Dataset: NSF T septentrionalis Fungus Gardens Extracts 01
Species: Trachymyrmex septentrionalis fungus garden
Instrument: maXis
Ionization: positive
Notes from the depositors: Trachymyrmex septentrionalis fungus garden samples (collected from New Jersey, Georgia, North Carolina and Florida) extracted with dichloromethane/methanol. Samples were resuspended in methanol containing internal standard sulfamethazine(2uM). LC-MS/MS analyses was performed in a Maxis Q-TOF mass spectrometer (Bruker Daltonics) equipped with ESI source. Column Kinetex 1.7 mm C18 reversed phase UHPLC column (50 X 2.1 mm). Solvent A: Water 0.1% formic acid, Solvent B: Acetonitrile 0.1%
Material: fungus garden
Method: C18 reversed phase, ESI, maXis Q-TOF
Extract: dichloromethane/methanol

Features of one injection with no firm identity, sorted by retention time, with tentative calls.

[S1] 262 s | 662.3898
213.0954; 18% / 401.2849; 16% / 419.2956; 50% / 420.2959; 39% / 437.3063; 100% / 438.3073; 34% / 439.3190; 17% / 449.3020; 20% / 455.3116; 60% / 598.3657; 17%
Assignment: Ion formula probably C36H56NO10+.

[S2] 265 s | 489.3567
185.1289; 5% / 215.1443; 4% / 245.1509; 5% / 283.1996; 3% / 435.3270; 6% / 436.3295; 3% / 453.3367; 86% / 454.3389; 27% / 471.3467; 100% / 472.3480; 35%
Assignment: Losses from the precursor: H2O to 471.3467, 2 H2O to 453.3367. Ion formula probably C30H49O5+. This ion alone may not settle the call. Confidence 0.83.

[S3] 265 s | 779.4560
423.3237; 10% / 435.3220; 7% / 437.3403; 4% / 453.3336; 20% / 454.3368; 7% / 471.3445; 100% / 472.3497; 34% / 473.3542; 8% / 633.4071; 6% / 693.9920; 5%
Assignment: Fragment formulas: 471.3445 C30H47O4+, 423.3237 C29H43O2+. Ion formula probably C42H67O13+. Confidence 0.81.

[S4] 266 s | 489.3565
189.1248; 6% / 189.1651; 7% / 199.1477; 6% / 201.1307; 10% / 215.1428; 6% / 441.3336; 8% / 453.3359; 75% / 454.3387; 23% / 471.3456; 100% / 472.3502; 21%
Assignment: Losses from the precursor: H2O to 471.3456, 2 H2O to 453.3359. The ion is C30H49O5+. A better scan would help confirm this. Confidence 0.96.
Possible structures for C30H48O5 [M+H]+ (probability): euscaphic acid, CC1CCC2(C(=O)O)CCC3(C)C(=CCC4C5(C)CC(O)C(O)C(C)(C)C5CCC43C)C2C1(C)O (0.16); Asiatic Acid, CC1CCC2(C(=O)O)CCC3(C)C(=CCC4C5(C)CC(O)C(O)C(C)(CO)C5CCC43C)C2C1C (0.09); bayogenin, CC1(C)CCC2(C(=O)O)CCC3(C)C(=CCC4C5(C)CC(O)C(O)C(C)(CO)C5CCC43C)C2C1 (0.04); something else (0.71)

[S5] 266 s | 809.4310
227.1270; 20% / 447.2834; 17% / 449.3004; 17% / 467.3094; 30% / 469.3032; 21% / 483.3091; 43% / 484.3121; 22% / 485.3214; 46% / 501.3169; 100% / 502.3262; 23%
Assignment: Ion formula probably C42H65O15+. A better scan would help confirm this.

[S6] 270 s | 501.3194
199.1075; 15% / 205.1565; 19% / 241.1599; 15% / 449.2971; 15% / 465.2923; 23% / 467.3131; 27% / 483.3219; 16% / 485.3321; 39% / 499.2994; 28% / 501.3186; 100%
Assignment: Ion formula probably C30H45O6+. Some main peaks are unassigned, so the spectrum may be mixed.

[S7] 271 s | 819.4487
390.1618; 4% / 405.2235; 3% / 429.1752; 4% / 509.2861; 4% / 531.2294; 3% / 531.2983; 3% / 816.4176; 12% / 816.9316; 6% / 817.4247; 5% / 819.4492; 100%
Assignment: Assigned ions: 531.2983 C23H47O13+, 509.2861 C29H42NaO6+, 429.1752 C20H29O10+, 405.2235 C21H34NaO6+. Ion formula probably C42H68NaO14+.

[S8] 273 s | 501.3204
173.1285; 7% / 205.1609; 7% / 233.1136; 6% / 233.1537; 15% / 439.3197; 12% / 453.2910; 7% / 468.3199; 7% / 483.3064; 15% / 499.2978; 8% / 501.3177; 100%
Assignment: Ion formula probably C30H45O6+.

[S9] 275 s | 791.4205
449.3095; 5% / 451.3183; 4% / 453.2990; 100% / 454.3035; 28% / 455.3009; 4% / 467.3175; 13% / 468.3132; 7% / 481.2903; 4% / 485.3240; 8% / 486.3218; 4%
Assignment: Losses from the precursor: C12H20O10 to 467.3175. Main product ions: 485.3240 C30H45O5+, 453.2990 C29H41O4+, 451.3183 C30H43O3+, 449.3095 C23H45O8+. Ion formula probably C42H63O14+. Confidence 0.57.

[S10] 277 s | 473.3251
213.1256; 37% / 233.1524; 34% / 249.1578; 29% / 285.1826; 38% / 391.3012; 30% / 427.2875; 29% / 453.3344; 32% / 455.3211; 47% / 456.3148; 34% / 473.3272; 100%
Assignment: Ion formula probably C29H45O5+. A better scan would help confirm this. Some main peaks are unassigned, so the spectrum may be mixed.

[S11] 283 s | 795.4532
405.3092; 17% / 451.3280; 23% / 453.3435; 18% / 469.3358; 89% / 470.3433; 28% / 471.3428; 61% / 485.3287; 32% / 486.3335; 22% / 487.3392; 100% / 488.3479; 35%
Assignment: Ion C42H67O14+, likely [M+H]+ of C42H66O14; structure open. A better scan would help confirm this. Confidence 0.82.

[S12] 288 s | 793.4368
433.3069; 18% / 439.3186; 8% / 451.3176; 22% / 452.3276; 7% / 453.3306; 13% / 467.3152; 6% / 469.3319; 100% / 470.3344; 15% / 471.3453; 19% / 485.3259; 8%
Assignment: Losses from the precursor: C12H20O10 to 469.3319. Ion formula probably C42H65O14+. A better scan would help confirm this. Confidence 0.80.

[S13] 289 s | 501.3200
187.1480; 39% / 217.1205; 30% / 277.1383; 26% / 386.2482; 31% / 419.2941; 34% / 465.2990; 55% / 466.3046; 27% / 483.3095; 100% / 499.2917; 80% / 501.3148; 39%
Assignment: Losses from the precursor: H2O to 483.3095, 2 H2O to 465.2990. Peaks explained: 483.3095 C30H43O5+, 465.2990 C30H41O4+, 419.2941 C29H39O2+, 187.1480 C14H19+. Ion formula probably C30H45O6+.

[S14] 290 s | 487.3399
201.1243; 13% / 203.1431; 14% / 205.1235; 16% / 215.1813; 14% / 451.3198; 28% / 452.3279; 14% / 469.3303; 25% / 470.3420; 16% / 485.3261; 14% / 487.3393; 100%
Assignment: Losses from the precursor: H2O to 469.3303, 2 H2O to 451.3198. Ion formula probably C30H47O5+.

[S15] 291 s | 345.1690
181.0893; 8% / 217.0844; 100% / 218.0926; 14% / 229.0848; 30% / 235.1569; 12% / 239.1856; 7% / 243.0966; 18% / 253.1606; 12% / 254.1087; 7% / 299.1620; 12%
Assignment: The ion is C20H25O5+.

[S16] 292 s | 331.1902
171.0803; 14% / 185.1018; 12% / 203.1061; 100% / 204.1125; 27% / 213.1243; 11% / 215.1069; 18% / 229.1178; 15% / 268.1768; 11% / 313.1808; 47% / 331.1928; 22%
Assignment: Losses from the precursor: H2O to 313.1808. Ion C20H27O4+, likely [M+H]+ of C20H26O4; structure open. A better scan would help confirm this. Confidence 0.76.
Possible structures for C20H26O4 [M+H]+ (probability): 15-Hydroxy-7-oxodehydroabietic acid, CC(C)(O)c1ccc2c(c1)C(=O)CC1C(C)(C(=O)O)CCCC21C (0.16); something else (0.84)

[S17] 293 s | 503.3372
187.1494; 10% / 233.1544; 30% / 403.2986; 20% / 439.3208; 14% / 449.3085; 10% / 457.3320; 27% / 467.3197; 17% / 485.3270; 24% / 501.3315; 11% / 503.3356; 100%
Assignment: Losses from the precursor: H2O to 485.3270, CH2O2 to 457.3320, CH2O2 + H2O to 439.3208. Ion formula probably C30H47O6+.

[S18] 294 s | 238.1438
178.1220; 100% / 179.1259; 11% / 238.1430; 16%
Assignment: Losses from the precursor: C2H4O2 to 178.1220. Ion C13H20NO3+, likely [M+H]+ of C13H19NO3; structure open. A better scan would help confirm this. Confidence 0.83.

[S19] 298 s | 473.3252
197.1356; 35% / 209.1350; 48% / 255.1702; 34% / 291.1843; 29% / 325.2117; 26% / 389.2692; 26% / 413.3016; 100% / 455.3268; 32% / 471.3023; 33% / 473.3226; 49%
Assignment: Ion formula probably C29H45O5+. A better scan would help confirm this. Some main peaks are unassigned, so the spectrum may be mixed.

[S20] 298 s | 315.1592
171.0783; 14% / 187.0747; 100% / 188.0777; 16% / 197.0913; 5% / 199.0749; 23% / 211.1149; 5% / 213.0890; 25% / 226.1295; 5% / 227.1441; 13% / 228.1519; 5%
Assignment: Ion C19H23O4+, likely [M+H]+ of C19H22O4; structure open. Confidence 0.73.

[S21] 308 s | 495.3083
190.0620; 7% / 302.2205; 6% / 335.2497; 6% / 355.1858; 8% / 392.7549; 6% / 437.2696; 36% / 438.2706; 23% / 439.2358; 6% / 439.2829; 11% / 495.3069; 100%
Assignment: Ion formula probably C29H44NaO5+. This ion alone may not settle the call.

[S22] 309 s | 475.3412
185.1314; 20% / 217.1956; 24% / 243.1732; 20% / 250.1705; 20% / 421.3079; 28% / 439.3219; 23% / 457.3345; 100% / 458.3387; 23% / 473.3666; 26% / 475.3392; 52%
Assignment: Ion formula probably C29H47O5+.

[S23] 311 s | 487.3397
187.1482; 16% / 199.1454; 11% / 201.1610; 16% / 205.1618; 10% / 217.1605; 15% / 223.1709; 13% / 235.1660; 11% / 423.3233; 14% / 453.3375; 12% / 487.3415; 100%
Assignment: Losses from the precursor: CH2O2 + H2O to 423.3233. The ion is C30H47O5+. A better scan would help confirm this.

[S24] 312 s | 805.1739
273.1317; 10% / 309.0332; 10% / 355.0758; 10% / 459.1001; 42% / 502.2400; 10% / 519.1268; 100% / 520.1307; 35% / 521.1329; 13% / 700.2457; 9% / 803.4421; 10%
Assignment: Ion formula probably C41H34NaO16+. Confidence 0.75.

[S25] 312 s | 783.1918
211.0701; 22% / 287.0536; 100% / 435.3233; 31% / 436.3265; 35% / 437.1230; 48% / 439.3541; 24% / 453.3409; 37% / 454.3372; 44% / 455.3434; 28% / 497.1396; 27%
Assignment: Ion formula probably C41H35O16+. This ion alone may not settle the call. Some main peaks are unassigned, so the spectrum may be mixed.

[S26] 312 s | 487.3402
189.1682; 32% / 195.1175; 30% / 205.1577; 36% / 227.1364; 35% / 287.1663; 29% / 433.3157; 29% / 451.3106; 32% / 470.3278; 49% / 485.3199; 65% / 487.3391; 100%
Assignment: The ion is C30H47O5+. A better scan would help confirm this. Some main peaks are unassigned, so the spectrum may be mixed.

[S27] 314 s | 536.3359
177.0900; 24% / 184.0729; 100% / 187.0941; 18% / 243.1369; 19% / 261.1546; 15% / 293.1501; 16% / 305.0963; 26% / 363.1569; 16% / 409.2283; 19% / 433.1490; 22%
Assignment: Ion formula probably C26H51NO8P+. A better scan would help confirm this.

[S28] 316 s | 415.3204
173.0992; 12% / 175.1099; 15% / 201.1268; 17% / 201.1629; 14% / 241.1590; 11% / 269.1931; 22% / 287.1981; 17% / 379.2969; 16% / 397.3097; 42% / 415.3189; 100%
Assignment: Losses from the precursor: H2O to 397.3097. The ion is C27H43O3+.

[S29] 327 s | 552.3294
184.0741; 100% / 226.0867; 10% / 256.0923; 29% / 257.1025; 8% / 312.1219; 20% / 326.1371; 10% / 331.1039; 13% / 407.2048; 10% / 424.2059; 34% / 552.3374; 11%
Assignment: Ion formula probably C26H51NO9P+. A better scan would help confirm this. Confidence 0.76.

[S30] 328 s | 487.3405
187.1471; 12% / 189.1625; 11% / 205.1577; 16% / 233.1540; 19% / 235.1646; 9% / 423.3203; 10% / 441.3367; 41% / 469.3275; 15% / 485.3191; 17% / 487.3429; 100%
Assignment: Losses from the precursor: CH2O2 to 441.3367. The ion is C30H47O5+. A better scan would help confirm this.
